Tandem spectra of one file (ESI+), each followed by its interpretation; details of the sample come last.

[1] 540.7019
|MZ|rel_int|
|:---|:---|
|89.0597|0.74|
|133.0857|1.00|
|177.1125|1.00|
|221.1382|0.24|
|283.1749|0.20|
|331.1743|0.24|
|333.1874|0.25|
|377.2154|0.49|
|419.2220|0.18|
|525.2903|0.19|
Low-mass fragments fit 89.0597 C4H9O2+. It comes off at 445 s.

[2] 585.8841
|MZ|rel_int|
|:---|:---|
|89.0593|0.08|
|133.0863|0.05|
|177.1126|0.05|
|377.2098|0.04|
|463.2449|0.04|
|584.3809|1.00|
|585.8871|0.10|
Low-mass fragments fit 133.0863 C6H13O3+, 89.0593 C4H9O2+. It comes off at 456 s.

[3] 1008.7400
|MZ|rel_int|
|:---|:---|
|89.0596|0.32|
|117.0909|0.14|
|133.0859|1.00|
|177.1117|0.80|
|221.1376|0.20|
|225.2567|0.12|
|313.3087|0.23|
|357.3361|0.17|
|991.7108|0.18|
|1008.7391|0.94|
Losses from the precursor: NH3 to 991.7108. Low-mass fragments fit 89.0596 C4H9O2+. It comes off at 459 s.

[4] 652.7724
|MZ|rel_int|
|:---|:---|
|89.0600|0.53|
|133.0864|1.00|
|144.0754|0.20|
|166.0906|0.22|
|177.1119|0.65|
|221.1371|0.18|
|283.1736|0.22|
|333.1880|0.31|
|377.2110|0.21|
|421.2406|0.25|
Low-mass fragments fit 133.0864 C6H13O3+, 89.0600 C4H9O2+. It comes off at 471 s.

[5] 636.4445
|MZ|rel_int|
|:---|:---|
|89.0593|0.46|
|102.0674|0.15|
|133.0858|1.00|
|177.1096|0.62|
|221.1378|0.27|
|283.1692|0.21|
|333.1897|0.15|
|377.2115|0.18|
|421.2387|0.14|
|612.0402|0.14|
Low-mass fragments fit 89.0593 C4H9O2+. It comes off at 473 s.

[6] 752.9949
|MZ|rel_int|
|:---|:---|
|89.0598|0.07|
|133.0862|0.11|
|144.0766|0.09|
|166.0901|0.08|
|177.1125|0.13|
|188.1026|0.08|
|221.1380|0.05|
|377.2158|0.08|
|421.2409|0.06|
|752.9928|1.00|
Low-mass fragments fit 144.0766 C5H10N3O2+, 89.0598 C4H9O2+. It comes off at 481 s.

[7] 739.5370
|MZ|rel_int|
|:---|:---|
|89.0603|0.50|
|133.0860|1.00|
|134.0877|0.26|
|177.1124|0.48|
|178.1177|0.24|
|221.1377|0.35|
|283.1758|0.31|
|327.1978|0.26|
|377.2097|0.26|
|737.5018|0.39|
Ion formula probably C42H75O10+. It comes off at 515 s.
Annotated peaks: 283.1758: C12H27O7+; 327.1978: C21H27O3+; 377.2097: C25H29O3+

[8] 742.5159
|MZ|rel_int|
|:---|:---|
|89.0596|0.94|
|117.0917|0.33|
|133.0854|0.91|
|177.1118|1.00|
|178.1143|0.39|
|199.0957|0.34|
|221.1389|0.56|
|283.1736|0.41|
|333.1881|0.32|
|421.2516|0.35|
Low-mass fragments fit 117.0917 C6H13O2+, 89.0596 C4H9O2+. It comes off at 515 s.

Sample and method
Organism or sample type: Homo sapiens
Acquired on: maXis
Material: hand skin swab
Side: Left
Clinical group: transplant recipients, chronic illness
Method: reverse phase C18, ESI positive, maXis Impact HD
Time: lab visit
Treatment: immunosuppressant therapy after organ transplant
Extract: methanol 100%
Dataset: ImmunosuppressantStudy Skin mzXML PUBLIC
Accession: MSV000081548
